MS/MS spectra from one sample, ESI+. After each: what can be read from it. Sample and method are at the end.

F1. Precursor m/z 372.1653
major | 89.0598 [C4H9O2+]	117.0547 [C5H9O3+]	133.0861 [C6H13O3+]	355.1964
minor | 59.0494 [C3H7O+]	87.0441	91.0575	153.0547	161.0809 [C7H13O4+]	177.1122 [C8H17O4+ loss of C9H9NO4]	215.8081	249.1336	285.0096	286.0103	322.0738	337.1288	340.0854	355.1403	356.0704
ID: Tentative composition C17H26NO8+. Confidence 0.81. Observed at 11.2 min.

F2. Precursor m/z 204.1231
major | 127.0755 [C7H11O2+ loss of C2H7NO2]	137.0599 [C8H9O2+ loss of CH9NO2]	141.0911 [C8H13O2+ loss of CH5NO2]	162.0551	169.0861 [C9H13O3+ loss of H2O + NH3]	187.0967 [C9H15O4+ loss of NH3]	190.0500
minor | 81.0699	86.0965	109.0649 [C7H9O+ loss of C2H9NO3]	113.0597 [C6H9O2+ loss of C3H9NO2]	155.0704 [C8H11O3+ loss of CH7NO]	158.1176	162.0993	173.0810 [C8H13O4+ loss of CH5N]
ID: Likely formula C9H14O4 ([M+NH4]+, ion C9H18NO4+). Confidence 0.94. Observed at 11.5 min.

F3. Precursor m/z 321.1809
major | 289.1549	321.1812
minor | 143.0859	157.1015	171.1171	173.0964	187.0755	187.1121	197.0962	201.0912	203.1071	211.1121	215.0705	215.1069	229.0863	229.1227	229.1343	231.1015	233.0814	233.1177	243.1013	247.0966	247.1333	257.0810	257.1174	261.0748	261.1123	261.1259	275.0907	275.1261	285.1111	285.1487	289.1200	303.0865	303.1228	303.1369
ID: Neutral losses: CH4O to 289.1549. Formula candidates: C17H25N2O4+ (score 0.25, explains 64%). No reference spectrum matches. Observed at 11.5 min.

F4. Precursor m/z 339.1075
major | 161.0961 [C11H13O+ loss of C5H6O7]	173.0962 [C12H13O+ loss of C4H6O7]	175.1118 [C12H15O+ loss of C4H4O7]	187.0755 [C12H11O2+ loss of C4H8O6]	187.1118 [C13H15O+ loss of C3H4O7]	189.0910 [C12H13O2+ loss of C4H6O6]	191.0703 [C11H11O3+ loss of C5H8O5]	191.1068 [C12H15O2+ loss of C4H4O6]	201.0913 [C13H13O2+ loss of C3H6O6]	203.1070 [C13H15O2+ loss of C3H4O6]	205.0863 [C12H13O3+ loss of C4H6O5]	215.0702 [C13H11O3+ loss of C3H8O5]	215.1068 [C14H15O2+ loss of C2H4O6]	217.0860 [C13H13O3+ loss of C3H6O5]	219.1019 [C13H15O3+ loss of C3H4O5]	229.0861 [C14H13O3+ loss of C2H6O5]	229.1223	233.0815 [C13H13O4+ loss of C3H6O4]	233.1173 [C14H17O3+ loss of C2H2O5]	243.1016 [C15H15O3+ loss of CH4O5]	247.0964 [C14H15O4+ loss of C2H4O4]	257.1170	261.0755 [C14H13O5+ loss of C2H6O3]	261.1108	275.0909 [C15H15O5+ loss of CH2O2 + H2O]	275.1276	279.0852	293.1012	293.1366	303.1219	307.1311	321.0953	321.1338	321.1487	322.1275	339.1063 [precursor]
ID: Tentative composition C16H19O8+. This ion alone may not settle the call. Confidence 0.67. Observed at 11.5 min.

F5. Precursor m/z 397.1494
major | 189.0911 [C12H13O2+]	203.1064 [C13H15O2+ loss of C6H10O7]	213.0908 [C14H13O2+ loss of C5H12O7]	215.1071 [C14H15O2+ loss of C5H10O7]	217.0862 [C13H13O3+ loss of C6H12O6]	227.1065 [C15H15O2+ loss of C4H10O7]	231.1018 [C14H15O3+ loss of C5H10O6]	241.0857	243.1019 [C15H15O3+ loss of C4H10O6]	245.0807 [C14H13O4+ loss of C5H12O5]	245.1180 [C15H17O3+ loss of C4H8O6]	255.1012 [C16H15O3+ loss of C3H10O6]	259.0965 [C15H15O4+ loss of C4H10O5]	269.1175 [C17H17O3+ loss of C2H8O6]	273.1122 [C16H17O4+ loss of C3H8O5]	283.0968 [C17H15O4+ loss of C2H10O5]	287.0908 [C16H15O5+ loss of C3H10O4]	287.1281 [C17H19O4+ loss of C2H6O5]	291.0857 [C15H15O6+ loss of C4H10O3]	291.1217	301.1063	305.1000	315.1227 [C18H19O5+ loss of CH6O4]	319.0813 [C16H15O7+ loss of C3H10O2]	319.1149	333.0958	333.1326 [C18H21O6+ loss of CH2O2 + H2O]	343.1187 [C19H19O6+ loss of 3 H2O]	351.1047	351.1414	361.0922	361.1271	365.1337	379.1007	379.1407	380.1319
ID: Likely formula C19H24O9 ([M+H]+, ion C19H25O9+). Confidence 0.97. Observed at 11.5 min.

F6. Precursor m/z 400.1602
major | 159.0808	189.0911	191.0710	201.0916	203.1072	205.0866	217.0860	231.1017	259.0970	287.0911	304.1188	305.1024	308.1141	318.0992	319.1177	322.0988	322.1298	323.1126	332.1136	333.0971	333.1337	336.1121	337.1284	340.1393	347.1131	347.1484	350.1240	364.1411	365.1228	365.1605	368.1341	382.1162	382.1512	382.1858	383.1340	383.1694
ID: Neutral losses: NH3 to 383.1340, CH4O to 368.1341, H2O + NH3 to 365.1228, C2H4O2 to 340.1393. Formula candidates: C18H26NO9+ (score 0.91, explains 60%). If C18H26NO9+: fragment formulas: 383.1340 C18H23O9+, 382.1512 C18H24NO8+, 368.1341 C17H22NO8+, 365.1228 C18H21O8+, 350.1240 C17H20NO7+, 347.1131 C18H19O7+, 340.1393 C16H22NO7+, 337.1284 C17H21O7+, 333.0971 C17H17O7+, 332.1136 C17H18NO6+, 323.1126 C16H19O7+, 322.1298 C16H20NO6+, 319.1177 C17H19O6+, 308.1141 C15H18NO6+, 305.1024 C16H17O6+, 304.1188 C16H18NO5+, 287.0911 C16H15O5+, 259.0970 C15H15O4+, 231.1017 C14H15O3+, 217.0860 C13H13O3+, 205.0866 C12H13O3+, 203.1072 C13H15O2+, 201.0916 C13H13O2+, 191.0710 C11H11O3+, 189.0911 C12H13O2+, 159.0808 C11H11O+. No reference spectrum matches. Observed at 11.6 min.

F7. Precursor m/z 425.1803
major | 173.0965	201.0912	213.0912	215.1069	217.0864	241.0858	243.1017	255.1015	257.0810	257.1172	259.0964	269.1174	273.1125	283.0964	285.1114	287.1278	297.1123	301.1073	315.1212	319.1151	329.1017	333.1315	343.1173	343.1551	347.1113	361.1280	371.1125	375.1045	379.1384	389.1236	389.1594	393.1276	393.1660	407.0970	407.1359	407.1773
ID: Likely formula C21H28O9 ([M+H]+, ion C21H29O9+). Observed at 12.0 min.

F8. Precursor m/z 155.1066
major | 67.0544 [C5H7+ loss of C4H8O2]	81.0700 [C6H9+ loss of C3H6O2]	83.0492 [C5H7O+ loss of C4H8O]	85.0649 [C5H9O+ loss of C4H6O]	93.0700 [C7H9+ loss of C2H6O2]	95.0492 [C6H7O+ loss of C3H8O]	95.0856 [C7H11+ loss of C2H4O2]	109.0649 [C7H9O+ loss of C2H6O]	109.1013 [C8H13+ loss of CH2O2]	111.0441 [C6H7O2+ loss of C3H8]	127.0755 [C7H11O2+ loss of C2H4]	129.0547	137.0599	137.0962 [C9H13O+ loss of H2O]	155.1068 [precursor]
minor | 55.0182 [C3H3O+ loss of C6H12O]	55.0546 [C4H7+ loss of C5H8O2]	57.0338 [C3H5O+ loss of C6H10O]	69.0701 [C5H9+ loss of C4H6O2]	71.0492 [C4H7O+ loss of C5H8O]	79.0543 [C6H7+ loss of C3H8O2]	81.0336	83.0856	85.0285 [C4H5O2+ loss of C5H10]	91.0543 [C7H7+ loss of C2H8O2]	97.0649 [C6H9O+ loss of C3H6O]	99.0442 [C5H7O2+ loss of C4H8]	99.0806	111.0805 [C7H11O+ loss of C2H4O]	113.0598 [C6H9O2+ loss of C3H6]	113.0962	119.0493	119.0857 [C9H11+ loss of 2 H2O]	123.0442	127.1118	137.1326
ID: Likely formula C9H14O2 ([M+H]+, ion C9H15O2+). This scan alone may not settle the call. Confidence 0.75. Observed at 12.0 min.
Ranked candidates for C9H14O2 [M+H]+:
  5-pent-1-enyloxolan-2-one, CCCC=CC1CCC(=O)O1 0.19
  not listed 0.81

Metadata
Source given for the study: environmental samples
Study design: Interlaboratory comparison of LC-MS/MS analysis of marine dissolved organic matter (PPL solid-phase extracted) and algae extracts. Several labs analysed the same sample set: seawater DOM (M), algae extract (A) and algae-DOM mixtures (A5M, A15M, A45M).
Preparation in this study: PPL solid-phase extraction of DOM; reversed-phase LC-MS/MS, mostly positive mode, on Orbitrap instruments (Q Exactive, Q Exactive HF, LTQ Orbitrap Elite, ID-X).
Extract: PPL solid-phase extraction
Method: laboratory 24
Material: algae extract 15% in marine DOM
Title: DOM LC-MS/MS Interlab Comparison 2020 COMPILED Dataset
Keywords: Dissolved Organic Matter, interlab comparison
